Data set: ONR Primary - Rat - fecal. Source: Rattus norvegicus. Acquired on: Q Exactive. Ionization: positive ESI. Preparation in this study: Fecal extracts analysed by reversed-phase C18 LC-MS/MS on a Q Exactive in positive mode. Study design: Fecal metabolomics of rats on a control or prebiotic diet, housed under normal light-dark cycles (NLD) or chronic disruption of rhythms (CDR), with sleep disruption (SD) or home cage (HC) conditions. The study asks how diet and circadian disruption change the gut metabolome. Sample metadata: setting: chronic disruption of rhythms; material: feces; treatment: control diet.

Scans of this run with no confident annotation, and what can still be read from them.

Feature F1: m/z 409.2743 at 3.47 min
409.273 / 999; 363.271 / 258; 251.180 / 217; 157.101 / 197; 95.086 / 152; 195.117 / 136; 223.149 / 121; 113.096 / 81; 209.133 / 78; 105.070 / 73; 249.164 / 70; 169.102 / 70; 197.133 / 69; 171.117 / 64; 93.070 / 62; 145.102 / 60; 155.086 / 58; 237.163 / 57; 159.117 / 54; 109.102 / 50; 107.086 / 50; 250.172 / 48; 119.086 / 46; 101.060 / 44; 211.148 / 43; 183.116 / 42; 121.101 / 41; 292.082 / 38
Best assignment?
Composition C27H37O3+; not identified further.
Fragment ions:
  93.070: C7H9+
  95.086: C7H11+
  101.060: C5H9O2+
  105.070: C8H9+
  107.086: C8H11+
  109.102: C8H13+
  113.096: C7H13O+
  119.086: C9H11+
  121.101: C9H13+
  145.102: C11H13+
  155.086: C12H11+
  157.101: C12H13+
  159.117: C12H15+
  169.102: C13H13+
  171.117: C13H15+
  195.117: C15H15+
  197.133: C15H17+
  209.133: C16H17+
  211.148: C16H19+
  223.149: C17H19+
  237.163: C18H21+
  249.164: C19H21+
  250.172: C19H22+•
  251.180: C19H23+
  409.273: C27H37O3+ (precursor)

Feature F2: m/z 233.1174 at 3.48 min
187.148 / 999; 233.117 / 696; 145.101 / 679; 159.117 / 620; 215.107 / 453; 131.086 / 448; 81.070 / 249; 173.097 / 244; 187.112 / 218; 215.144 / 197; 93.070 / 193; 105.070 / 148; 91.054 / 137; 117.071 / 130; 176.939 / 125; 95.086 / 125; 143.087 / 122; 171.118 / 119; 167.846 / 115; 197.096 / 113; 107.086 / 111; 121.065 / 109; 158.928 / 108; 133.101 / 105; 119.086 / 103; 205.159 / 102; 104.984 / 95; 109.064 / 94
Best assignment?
Composition C14H17O3+; not identified further.
Fragment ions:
  81.070: C6H9+
  91.054: C7H7+
  93.070: C7H9+
  95.086: C7H11+
  105.070: C8H9+
  107.086: C8H11+
  109.064: C7H9O+
  117.071: C9H9+
  119.086: C9H11+
  121.065: C8H9O+
  131.086: C10H11+
  133.101: C10H13+
  143.087: C11H11+ (loss of C3H6O3)
  145.101: C11H13+ (loss of C3H4O3)
  159.117: C12H15+ (loss of C2H2O3)
  171.118: C13H15+ (loss of CH2O3)
  173.097: C12H13O+ (loss of C2H4O2)
  187.112: C13H15O+ (loss of CH2O2)
  197.096: C14H13O+ (loss of 2 H2O)
  215.107: C14H15O2+ (loss of H2O)
  233.117: C14H17O3+ (precursor)

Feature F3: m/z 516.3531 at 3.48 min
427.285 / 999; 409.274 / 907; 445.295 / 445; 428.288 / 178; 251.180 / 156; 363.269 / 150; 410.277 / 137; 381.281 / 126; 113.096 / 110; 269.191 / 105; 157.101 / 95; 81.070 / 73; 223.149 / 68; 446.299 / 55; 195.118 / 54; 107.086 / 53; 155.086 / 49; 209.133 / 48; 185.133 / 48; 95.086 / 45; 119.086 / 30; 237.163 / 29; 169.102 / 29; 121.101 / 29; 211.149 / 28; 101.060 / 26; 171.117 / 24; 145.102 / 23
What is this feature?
C27H50NO8+; most likely C27H46O8 as [M+NH4]+. No structure assigned. Likely class: Steroids and steroid derivatives.
Fragment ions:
  81.070: C6H9+
  95.086: C7H11+
  107.086: C8H11+
  113.096: C7H13O+
  155.086: C12H11+
  157.101: C12H13+
  185.133: C14H17+
  195.118: C15H15+
  209.133: C16H17+
  223.149: C17H19+
  251.180: C19H23+
  269.191: C19H25O+
  381.281: C26H37O2+
  427.285: C27H39O4+ (loss of H11NO4)
  445.295: C27H41O5+ (loss of H9NO3)

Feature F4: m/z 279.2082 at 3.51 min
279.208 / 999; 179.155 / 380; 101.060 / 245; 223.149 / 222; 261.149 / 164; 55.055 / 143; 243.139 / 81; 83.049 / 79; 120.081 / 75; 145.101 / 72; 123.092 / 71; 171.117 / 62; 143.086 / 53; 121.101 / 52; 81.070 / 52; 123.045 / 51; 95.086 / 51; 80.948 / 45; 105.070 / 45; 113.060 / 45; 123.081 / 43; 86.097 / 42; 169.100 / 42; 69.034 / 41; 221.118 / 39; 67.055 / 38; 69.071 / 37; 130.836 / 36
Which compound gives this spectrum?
Small ions: 171.117 C13H15+, 145.101 C11H13+, 143.086 C11H11+, 123.092 C7H11N2+, 123.081 C8H11O+, 123.045 C7H7O2+, 121.101 C9H13+, 120.081 C8H10N+, 113.060 C6H9O2+, 105.070 C8H9+, 101.060 C5H9O2+, 95.086 C7H11+, 86.097 C5H12N+, 83.049 C5H7O+, 81.070 C6H9+, 69.071 C5H9+, 69.034 C4H5O+, 67.055 C5H7+, 55.055 C4H7+. Possible markers: 120.081 (phenylalanine immonium). Formula: undetermined. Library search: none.

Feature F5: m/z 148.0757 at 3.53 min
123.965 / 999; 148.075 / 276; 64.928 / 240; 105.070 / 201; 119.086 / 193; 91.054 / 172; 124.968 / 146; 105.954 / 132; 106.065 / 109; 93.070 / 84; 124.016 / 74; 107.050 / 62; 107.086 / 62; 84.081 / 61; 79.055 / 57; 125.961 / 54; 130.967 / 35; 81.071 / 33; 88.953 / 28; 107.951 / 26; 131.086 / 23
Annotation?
Composition C9H10NO+; not identified further. Some main peaks are unassigned, so the spectrum may be mixed.

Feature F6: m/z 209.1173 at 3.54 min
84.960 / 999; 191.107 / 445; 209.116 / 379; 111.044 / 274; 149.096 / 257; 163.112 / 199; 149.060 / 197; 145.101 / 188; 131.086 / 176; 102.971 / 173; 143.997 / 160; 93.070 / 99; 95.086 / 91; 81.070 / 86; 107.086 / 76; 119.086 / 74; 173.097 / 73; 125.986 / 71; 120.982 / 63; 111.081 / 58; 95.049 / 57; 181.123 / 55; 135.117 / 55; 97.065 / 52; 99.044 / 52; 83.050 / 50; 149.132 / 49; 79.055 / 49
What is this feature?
Composition C12H17O3+; not identified further.
Fragment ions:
  79.055: C6H7+
  81.070: C6H9+
  83.050: C5H7O+
  93.070: C7H9+
  95.049: C6H7O+
  95.086: C7H11+
  97.065: C6H9O+
  99.044: C5H7O2+
  107.086: C8H11+
  111.044: C6H7O2+ (loss of C6H10O)
  111.081: C7H11O+ (loss of C5H6O2)
  119.086: C9H11+ (loss of C3H6O3)
  131.086: C10H11+ (loss of C2H6O3)
  135.117: C10H15+ (loss of C2H2O3)
  145.101: C11H13+ (loss of CH2O2 + H2O)
  149.060: C9H9O2+ (loss of C3H8O)
  149.096: C10H13O+ (loss of C2H4O2)
  163.112: C11H15O+ (loss of CH2O2)
  173.097: C12H13O+ (loss of 2 H2O)
  181.123: C11H17O2+ (loss of CO)
  191.107: C12H15O2+ (loss of H2O)
  209.116: C12H17O3+ (precursor)

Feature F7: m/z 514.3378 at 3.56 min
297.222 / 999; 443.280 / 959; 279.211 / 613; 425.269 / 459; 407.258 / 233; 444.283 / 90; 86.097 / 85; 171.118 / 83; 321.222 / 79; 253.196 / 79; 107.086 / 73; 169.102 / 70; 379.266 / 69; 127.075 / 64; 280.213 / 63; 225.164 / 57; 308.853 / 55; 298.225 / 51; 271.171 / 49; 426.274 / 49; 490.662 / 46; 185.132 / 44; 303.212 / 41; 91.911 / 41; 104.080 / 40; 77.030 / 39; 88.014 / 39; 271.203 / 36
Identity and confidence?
C27H48NO8+; most likely C27H44O8 as [M+NH4]+. No structure assigned.
Fragment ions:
  107.086: C8H11+
  127.075: C7H11O2+
  169.102: C13H13+
  171.118: C13H15+
  185.132: C14H17+
  225.164: C17H21+
  253.196: C19H25+
  279.211: C21H27+
  425.269: C27H37O4+ (loss of H11NO4)
  443.280: C27H39O5+ (loss of H9NO3)

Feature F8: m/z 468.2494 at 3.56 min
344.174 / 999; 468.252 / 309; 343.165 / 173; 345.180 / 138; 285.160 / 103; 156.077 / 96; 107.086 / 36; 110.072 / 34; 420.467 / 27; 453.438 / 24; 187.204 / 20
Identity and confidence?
Tentative composition C26H34N3O5+. May be an in-source fragment.
Fragment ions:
  156.077: C6H10N3O2+
  285.160: C17H21N2O2+
  343.165: C19H23N2O4+
  344.174: C19H24N2O4+•
  468.252: C26H34N3O5+ (precursor)

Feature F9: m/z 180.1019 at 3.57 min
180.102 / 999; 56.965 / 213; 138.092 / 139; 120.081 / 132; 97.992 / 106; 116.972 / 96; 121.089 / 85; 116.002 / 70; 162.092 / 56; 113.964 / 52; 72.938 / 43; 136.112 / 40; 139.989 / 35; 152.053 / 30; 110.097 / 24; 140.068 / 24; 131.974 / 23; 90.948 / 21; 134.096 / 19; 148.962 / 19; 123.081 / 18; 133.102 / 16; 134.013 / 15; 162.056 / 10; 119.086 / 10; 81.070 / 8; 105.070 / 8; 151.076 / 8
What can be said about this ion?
Composition C10H14NO2+; not identified further. This scan alone may not settle the call.

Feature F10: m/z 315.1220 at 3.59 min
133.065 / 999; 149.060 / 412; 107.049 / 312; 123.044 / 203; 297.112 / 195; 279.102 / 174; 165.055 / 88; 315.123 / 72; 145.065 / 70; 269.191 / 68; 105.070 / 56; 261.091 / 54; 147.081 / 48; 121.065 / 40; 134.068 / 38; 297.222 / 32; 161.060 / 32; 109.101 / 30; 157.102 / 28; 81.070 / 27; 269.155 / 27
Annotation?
Tentatively 6-Hydroxyenterolactone, O=C1OCC(Cc2cccc(O)c2)C1Cc1cc(O)ccc1O or a related isomer (C18H18O5, [M+H]+). Likely class: Furanoid lignans.
Chance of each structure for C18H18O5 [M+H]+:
  5-Hydroxyenterolactone, O=C1OCC(Cc2cccc(O)c2)C1Cc1cc(O)cc(O)c1, p=0.26
  4'-Hydroxyenterolactone, O=C1OCC(Cc2ccc(O)c(O)c2)C1Cc1cccc(O)c1, p=0.10
  4-Hydroxyenterolactone, O=C1OCC(Cc2cccc(O)c2)C1Cc1ccc(O)c(O)c1, p=0.08
  6'-Hydroxyenterolactone, O=C1OCC(Cc2cc(O)ccc2O)C1Cc1cccc(O)c1, p=0.04
  6-Hydroxyenterolactone, O=C1OCC(Cc2cccc(O)c2)C1Cc1cc(O)ccc1O, p=0.04
  not listed, p=0.48
Fragment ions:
  105.070: C8H9+
  107.049: C7H7O+
  123.044: C7H7O2+
  133.065: C9H9O+
  145.065: C10H9O+
  147.081: C10H11O+
  149.060: C9H9O2+
  165.055: C9H9O3+
  261.091: C18H13O2+ (loss of 3 H2O)
  279.102: C18H15O3+ (loss of 2 H2O)
  297.112: C18H17O4+ (loss of H2O)
  315.123: C18H19O5+ (precursor)

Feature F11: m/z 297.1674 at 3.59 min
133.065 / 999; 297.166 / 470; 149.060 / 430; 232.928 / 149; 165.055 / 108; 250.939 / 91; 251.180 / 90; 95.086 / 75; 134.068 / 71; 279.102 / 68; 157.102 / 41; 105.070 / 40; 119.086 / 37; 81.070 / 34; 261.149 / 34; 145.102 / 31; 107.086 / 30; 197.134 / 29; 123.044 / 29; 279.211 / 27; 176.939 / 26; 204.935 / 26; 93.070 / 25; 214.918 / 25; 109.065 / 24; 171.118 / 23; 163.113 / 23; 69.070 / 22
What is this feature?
Reads as inorganic or metal-containing ion. This scan alone may not settle the call.

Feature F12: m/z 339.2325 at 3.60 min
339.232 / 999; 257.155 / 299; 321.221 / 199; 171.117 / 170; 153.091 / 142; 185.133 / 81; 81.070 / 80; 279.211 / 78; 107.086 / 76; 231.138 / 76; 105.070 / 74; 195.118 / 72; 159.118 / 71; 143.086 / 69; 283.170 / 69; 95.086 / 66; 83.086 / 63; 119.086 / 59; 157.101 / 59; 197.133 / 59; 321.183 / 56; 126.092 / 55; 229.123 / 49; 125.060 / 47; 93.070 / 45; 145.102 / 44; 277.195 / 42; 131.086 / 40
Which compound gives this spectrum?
Tentative composition C23H31O2+. This scan alone may not settle the call.
Fragment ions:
  81.070: C6H9+
  83.086: C6H11+
  93.070: C7H9+
  95.086: C7H11+
  105.070: C8H9+
  107.086: C8H11+
  119.086: C9H11+
  125.060: C7H9O2+
  131.086: C10H11+
  143.086: C11H11+
  145.102: C11H13+
  153.091: C9H13O2+
  157.101: C12H13+
  159.118: C12H15+
  171.117: C13H15+
  185.133: C14H17+
  195.118: C15H15+
  197.133: C15H17+
  229.123: C15H17O2+
  231.138: C15H19O2+
  257.155: C17H21O2+ (loss of C6H10)
  277.195: C21H25+ (loss of C2H6O2)
  279.211: C21H27+ (loss of C2H4O2)
  283.170: C19H23O2+ (loss of C4H8)
  321.221: C23H29O+ (loss of H2O)
  339.232: C23H31O2+ (precursor)

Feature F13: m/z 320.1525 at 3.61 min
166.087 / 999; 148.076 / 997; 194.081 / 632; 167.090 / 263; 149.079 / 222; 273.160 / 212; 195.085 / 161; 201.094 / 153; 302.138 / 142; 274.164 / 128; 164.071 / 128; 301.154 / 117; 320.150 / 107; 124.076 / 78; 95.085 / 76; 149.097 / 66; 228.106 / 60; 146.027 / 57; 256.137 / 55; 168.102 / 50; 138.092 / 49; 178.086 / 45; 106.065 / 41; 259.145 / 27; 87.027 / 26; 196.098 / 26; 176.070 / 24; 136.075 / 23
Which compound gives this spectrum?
Small ions: 149.097 C10H13O+, 124.076 C7H10NO+, 95.085 C7H11+. Formula: undetermined. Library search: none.

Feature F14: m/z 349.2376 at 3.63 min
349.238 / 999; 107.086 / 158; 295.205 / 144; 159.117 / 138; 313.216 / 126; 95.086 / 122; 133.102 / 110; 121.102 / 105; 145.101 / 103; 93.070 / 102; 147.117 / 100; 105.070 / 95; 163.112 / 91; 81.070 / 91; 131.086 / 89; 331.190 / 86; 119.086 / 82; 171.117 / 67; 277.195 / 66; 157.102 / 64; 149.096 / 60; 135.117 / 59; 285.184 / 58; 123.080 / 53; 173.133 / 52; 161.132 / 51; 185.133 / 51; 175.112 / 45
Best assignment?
[M+H]+ of C21H32O4; probably Alfadolone, CC12CC(=O)C3C(CCC4CC(O)CCC43C)C1CCC2C(=O)CO or a near isomer.
Chance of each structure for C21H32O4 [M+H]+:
  Alfadolone, CC12CC(=O)C3C(CCC4CC(O)CCC43C)C1CCC2C(=O)CO, p=0.45
  CC(=O)C1CCC2C3CCC4CC(O)C(O)CC4(C)C3C(=O)CC12C, p=0.13
  CC(=O)C1(O)CCC2C3CCC4CC(O)CCC4(C)C3C(=O)CC21C, p=0.09
  CC1(O)CCC2C(C1)C(=O)CC1C2CCC2(C)C(C(=O)CO)CCC12, p=0.06
  CC12CCC(O)CC1CCC1C2C(=O)CC2(C)C1CCC(=O)C2(C)O, p=0.06
  not listed, p=0.21
Fragment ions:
  81.070: C6H9+
  93.070: C7H9+
  95.086: C7H11+
  105.070: C8H9+
  107.086: C8H11+
  119.086: C9H11+
  121.102: C9H13+
  123.080: C8H11O+
  131.086: C10H11+
  133.102: C10H13+
  135.117: C10H15+
  145.101: C11H13+
  147.117: C11H15+
  149.096: C10H13O+
  157.102: C12H13+
  159.117: C12H15+
  161.132: C12H17+
  163.112: C11H15O+
  171.117: C13H15+
  173.133: C13H17+
  175.112: C12H15O+
  185.133: C14H17+
  277.195: C21H25+ (loss of H8O4)
  285.184: C19H25O2+ (loss of C2H8O2)
  295.205: C21H27O+ (loss of 3 H2O)
  313.216: C21H29O2+ (loss of 2 H2O)
  349.238: C21H33O4+ (precursor)

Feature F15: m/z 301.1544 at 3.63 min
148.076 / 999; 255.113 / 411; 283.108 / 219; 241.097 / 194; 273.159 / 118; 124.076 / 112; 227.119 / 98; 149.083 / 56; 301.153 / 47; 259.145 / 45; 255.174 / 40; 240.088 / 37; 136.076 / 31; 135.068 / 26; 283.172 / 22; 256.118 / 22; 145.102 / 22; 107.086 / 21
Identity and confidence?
Tentative composition C17H21N2O3+. This scan alone may not settle the call.
Fragment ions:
  124.076: C7H10NO+
  148.076: C9H10NO+
  227.119: C14H15N2O+ (loss of C3H6O2)
  241.097: C14H13N2O2+ (loss of C3H8O)
  255.113: C15H15N2O2+ (loss of C2H6O)
  259.145: C15H19N2O2+ (loss of C2H2O)
  273.159: C16H21N2O2+ (loss of CO)
  301.153: C17H21N2O3+ (precursor)

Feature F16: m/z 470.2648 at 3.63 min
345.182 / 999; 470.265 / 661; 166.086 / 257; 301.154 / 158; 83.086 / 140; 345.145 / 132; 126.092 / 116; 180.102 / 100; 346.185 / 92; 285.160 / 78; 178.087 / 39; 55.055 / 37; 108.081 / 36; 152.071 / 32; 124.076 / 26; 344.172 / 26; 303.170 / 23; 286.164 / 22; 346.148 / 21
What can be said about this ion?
Tentative composition C26H36N3O5+. May be an in-source fragment.
Fragment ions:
  83.086: C6H11+
  126.092: C7H12NO+
  166.086: C9H12NO2+
  180.102: C10H14NO2+
  285.160: C17H21N2O2+
  301.154: C17H21N2O3+
  345.145: C18H21N2O5+
  345.182: C19H25N2O4+
  470.265: C26H36N3O5+ (precursor)

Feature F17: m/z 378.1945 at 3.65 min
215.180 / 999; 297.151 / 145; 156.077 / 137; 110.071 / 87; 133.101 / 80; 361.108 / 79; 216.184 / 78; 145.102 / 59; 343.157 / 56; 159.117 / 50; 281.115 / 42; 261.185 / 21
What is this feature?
Small ions: 156.077 C6H10N3O2+, 145.102 C11H13+, 133.101 C10H13+, 110.071 C5H8N3+. Tentative formulas, best first: C20H29ClN3O2+, score 0.16. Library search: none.

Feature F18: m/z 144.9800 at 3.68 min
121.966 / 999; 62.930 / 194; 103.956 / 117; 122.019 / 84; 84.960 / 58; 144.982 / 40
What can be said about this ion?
Reads as inorganic or metal-containing ion.

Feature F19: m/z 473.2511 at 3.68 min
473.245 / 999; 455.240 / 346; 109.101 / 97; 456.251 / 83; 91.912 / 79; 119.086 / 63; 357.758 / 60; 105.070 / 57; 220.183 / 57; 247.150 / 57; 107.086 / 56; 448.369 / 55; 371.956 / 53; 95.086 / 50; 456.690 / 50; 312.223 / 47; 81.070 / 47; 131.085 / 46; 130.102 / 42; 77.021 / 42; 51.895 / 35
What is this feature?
Losses from the precursor: H2O to 455.240. Tentative formulas, best first: C25H38NaO7+, score 0.63; C22H42KO8+, score 0.14. The first would be C25H38O7 as [M+Na]+. If C25H38NaO7+: peaks explained: 455.240 C25H36NaO6+, 247.150 C19H19+, 131.085 C10H11+, 119.086 C9H11+, 109.101 C8H13+, 107.086 C8H11+, 105.070 C8H9+, 95.086 C7H11+, 81.070 C6H9+. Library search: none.
